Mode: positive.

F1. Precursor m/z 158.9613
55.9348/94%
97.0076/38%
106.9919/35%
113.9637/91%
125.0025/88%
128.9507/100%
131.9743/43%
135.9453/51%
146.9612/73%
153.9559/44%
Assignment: Likely inorganic or metal-containing ion. Observed at 0.8 min.

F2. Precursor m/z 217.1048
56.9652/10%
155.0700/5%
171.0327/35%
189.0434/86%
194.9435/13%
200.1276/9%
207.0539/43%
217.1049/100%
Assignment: Tentative composition C9H14N4NaO+. A better scan would help confirm this. Much of the strong signal is not assigned to this ion. Observed at 0.8 min.

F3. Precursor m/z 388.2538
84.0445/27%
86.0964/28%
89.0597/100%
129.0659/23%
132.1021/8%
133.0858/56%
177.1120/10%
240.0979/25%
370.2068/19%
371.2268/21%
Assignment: Ion formula C16H38NO9+; adduct and structure open. Likely class: Organooxygen compounds. A better scan would help confirm this. Observed at 0.8 min.
Peaks:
371.2268 C16H35O9+ loss of NH3
177.1120 C8H17O4+
133.0858 C6H13O3+
89.0597 C4H9O2+

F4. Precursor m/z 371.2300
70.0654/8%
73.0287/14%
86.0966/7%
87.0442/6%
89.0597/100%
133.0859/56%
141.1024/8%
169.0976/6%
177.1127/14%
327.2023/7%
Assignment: Low-mass fragments fit 141.1024 C7H13N2O+, 133.0859 C6H13O3+, 89.0597 C4H9O2+, 87.0442 C4H7O2+, 86.0966 C5H12N+, 73.0287 C3H5O2+, 70.0654 C4H8N+. Possible markers: 133.0859 (polyethylene glycol unit), 89.0597 (polyethylene glycol unit). Observed at 0.8 min.

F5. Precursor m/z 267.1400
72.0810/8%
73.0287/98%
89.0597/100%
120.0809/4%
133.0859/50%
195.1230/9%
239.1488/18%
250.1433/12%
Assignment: Low-mass fragments fit 89.0597 C4H9O2+, 73.0287 C3H5O2+. Possible markers: 89.0597 (polyethylene glycol unit). Observed at 0.8 min.

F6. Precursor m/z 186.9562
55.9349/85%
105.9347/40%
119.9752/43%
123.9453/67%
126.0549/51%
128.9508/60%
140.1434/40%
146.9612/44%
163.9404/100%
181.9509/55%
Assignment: Likely inorganic or metal-containing ion. Observed at 0.8 min.

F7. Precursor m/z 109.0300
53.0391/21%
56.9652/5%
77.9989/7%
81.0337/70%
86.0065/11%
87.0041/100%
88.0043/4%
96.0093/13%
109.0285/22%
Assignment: Ion C6H5O2+, likely [M+H]+ of C6H4O2; structure open. Much of the strong signal is not assigned to this ion. Observed at 0.8 min.

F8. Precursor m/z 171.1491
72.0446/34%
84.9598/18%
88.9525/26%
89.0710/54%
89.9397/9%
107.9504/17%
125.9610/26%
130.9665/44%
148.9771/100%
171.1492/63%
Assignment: Tentative composition C9H19N2O+. Much of the strong signal is not assigned to this ion. Observed at 0.9 min.

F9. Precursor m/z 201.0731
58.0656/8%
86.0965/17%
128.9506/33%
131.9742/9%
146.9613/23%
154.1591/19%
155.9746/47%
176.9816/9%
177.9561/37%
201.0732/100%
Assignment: Likely inorganic or metal-containing ion. Observed at 0.9 min.

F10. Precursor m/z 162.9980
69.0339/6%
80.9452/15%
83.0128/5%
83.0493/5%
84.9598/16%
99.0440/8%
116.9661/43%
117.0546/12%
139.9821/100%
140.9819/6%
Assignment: Likely inorganic or metal-containing ion. A better scan would help confirm this. Observed at 0.9 min.

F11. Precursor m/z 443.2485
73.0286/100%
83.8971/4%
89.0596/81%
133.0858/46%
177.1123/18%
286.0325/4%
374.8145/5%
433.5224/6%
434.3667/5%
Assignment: Ion C19H39O11+, likely [M+H]+ of C19H38O11; structure open. Observed at 0.9 min.
Possible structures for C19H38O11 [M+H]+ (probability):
O=COCCOCCOCCOCCOCCOCCOCCOCCOCCO (in silico): 17%
O=C(O)CCOCCOCCOCCOCCOCCOCCOCCOCCO: 5%
something else: 78%
Peaks:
177.1123 C8H17O4+
133.0858 C6H13O3+
89.0596 C4H9O2+
73.0286 C3H5O2+

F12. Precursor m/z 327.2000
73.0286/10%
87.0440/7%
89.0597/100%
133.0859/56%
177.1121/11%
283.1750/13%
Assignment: [M+H]+ of C14H30O8, probably heptaethylene glycol, OCCOCCOCCOCCOCCOCCOCCO. Likely class: Organooxygen compounds. Observed at 0.9 min.
Possible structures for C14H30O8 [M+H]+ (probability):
heptaethylene glycol, OCCOCCOCCOCCOCCOCCOCCO: 74%
something else: 26%
Peaks:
283.1750 C12H27O7+ loss of C2H4O
177.1121 C8H17O4+ loss of C6H14O4
133.0859 C6H13O3+ loss of C8H18O5
89.0597 C4H9O2+
87.0440 C4H7O2+
73.0286 C3H5O2+

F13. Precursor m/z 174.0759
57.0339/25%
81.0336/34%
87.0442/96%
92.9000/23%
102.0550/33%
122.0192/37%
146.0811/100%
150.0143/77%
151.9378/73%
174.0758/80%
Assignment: Tentative composition C7H12NO4+. The call may need more than this one scan. Observed at 0.9 min.
Peaks:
174.0758 C7H12NO4+ (precursor)
146.0811 C6H12NO3+ loss of CO
102.0550 C4H8NO2+ loss of C3H4O2
87.0442 C4H7O2+ loss of C3H5NO2
81.0336 C5H5O+ loss of C2H7NO3
57.0339 C3H5O+ loss of C4H7NO3

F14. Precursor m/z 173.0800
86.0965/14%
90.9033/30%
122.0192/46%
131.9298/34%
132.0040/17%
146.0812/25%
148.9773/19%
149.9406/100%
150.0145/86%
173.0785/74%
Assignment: Not annotated. Observed at 0.9 min.

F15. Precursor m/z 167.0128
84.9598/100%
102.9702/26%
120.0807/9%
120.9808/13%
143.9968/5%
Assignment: Probably not a sample metabolite as such: calcium adduct ion, CaC5H7N2O2+. Observed at 0.9 min.

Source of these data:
Source given for the study: environmental samples
MS platform: Q Exactive
Preparation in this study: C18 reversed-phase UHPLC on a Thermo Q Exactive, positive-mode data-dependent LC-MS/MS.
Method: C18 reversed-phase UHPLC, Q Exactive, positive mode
Project: EMP 500 Metabolomics
